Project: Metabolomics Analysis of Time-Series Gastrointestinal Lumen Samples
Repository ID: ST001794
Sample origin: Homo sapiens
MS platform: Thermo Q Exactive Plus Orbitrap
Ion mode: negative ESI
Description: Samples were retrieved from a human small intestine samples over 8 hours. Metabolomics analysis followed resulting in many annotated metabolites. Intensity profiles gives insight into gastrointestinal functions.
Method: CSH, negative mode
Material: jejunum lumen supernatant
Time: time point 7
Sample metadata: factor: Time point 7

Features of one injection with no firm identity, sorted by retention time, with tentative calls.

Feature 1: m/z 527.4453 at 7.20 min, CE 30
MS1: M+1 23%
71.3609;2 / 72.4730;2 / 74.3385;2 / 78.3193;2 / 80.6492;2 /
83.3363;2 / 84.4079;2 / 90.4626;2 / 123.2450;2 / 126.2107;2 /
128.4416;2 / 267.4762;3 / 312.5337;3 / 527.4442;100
The ion is C35H59O3-. A better scan would help confirm this.

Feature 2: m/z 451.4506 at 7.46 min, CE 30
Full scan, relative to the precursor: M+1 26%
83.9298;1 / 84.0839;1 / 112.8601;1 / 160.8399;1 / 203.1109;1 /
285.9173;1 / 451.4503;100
Tentative composition C30H59O2-. A better scan would help confirm this.

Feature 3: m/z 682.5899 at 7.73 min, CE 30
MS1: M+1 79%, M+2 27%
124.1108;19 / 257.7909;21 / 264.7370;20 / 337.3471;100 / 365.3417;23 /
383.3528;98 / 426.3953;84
Candidate ion formulas, none certain: C42H81ClNO3-, score 0.09.

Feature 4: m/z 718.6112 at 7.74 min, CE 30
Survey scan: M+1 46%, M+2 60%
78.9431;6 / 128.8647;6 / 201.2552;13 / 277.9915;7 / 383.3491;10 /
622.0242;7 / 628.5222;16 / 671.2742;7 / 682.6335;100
Losses from the precursor: HCl to 682.6335. Candidate ion formulas, none certain: C42H85ClNO5-, score 0.08.

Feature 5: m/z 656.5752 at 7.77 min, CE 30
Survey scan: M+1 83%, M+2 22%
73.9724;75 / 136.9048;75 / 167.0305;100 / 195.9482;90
Reads as inorganic or metal-containing ion.

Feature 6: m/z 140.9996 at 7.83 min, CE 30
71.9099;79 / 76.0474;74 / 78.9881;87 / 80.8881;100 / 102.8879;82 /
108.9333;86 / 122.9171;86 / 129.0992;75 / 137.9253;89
Reads as inorganic or metal-containing ion. The spectrum may be mixed.

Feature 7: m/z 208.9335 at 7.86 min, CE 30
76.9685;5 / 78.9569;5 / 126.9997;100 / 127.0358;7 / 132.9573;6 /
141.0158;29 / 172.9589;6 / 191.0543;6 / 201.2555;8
Reads as magnesium adduct ion (MgC3H2O7Cl-). The spectrum may be mixed.

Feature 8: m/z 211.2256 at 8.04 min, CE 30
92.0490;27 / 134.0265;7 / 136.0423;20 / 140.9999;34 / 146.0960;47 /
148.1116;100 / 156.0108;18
No confident match or formula.

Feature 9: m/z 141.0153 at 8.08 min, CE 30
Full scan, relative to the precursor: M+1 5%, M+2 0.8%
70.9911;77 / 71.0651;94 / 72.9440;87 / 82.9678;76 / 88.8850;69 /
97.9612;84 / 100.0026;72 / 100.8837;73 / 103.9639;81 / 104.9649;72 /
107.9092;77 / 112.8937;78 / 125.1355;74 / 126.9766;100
Reads as inorganic or metal-containing ion.

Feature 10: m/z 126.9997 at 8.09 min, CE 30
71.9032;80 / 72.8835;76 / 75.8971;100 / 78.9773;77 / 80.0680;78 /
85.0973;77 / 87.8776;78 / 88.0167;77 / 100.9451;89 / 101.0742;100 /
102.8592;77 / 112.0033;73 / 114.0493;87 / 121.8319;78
Reads as inorganic or metal-containing ion.

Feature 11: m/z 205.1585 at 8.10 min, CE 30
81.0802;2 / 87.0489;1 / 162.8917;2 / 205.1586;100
Tentative composition C14H21O-.

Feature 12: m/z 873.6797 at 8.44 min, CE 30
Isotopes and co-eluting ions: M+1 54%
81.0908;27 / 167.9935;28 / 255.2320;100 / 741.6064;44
Tentative composition C53H93O9-.
Possible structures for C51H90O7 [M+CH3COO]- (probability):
  Sitoindoside I, CCCCCCCCCCCCCCCC(=O)OCC1OC(OC2CCC3(C)C(=CCC4C3CCC3(C)C(C(C)CCC(CC)C(C)C)CCC43)C2)C(O)C(O)C1O (0.30)
  something else (0.70)
Peaks:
  255.2320 = C16H31O2-

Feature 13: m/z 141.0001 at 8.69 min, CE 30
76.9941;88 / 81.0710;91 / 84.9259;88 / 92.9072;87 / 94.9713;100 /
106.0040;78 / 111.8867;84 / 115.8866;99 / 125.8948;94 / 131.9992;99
Reads as inorganic or metal-containing ion. The spectrum may be mixed.

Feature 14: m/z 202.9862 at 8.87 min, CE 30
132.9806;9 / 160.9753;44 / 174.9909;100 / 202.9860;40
Losses from the precursor: CO to 174.9909, C2H2O to 160.9753. Candidate ion formulas, none certain: C6H4ClN2O4-, score 0.15.

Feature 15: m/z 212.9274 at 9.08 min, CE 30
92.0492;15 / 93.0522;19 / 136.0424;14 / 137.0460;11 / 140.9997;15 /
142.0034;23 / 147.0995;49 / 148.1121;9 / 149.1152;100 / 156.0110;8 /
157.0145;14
No annotation. The spectrum may be mixed.
